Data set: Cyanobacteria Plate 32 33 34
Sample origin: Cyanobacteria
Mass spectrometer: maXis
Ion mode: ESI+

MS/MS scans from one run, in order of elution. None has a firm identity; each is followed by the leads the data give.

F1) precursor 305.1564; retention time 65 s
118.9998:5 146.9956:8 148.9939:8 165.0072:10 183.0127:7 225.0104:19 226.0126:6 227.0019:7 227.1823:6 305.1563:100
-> Ion formula probably C12H26NaO7+. Another ion of the same compound would help confirm this.

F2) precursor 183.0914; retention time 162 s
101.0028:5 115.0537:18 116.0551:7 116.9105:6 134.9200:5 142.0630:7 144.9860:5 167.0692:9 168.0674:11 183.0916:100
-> Ion formula C12H11N2+; adduct and structure open.

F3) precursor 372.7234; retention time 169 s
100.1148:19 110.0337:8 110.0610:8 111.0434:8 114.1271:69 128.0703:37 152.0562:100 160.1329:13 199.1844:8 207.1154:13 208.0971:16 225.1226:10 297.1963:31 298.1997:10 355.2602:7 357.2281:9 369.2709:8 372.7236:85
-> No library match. No confident formula. By mass alone: 114.1271 C7H16N+, 110.0610 C6H8NO+, 110.0337 C4H4N3O+.
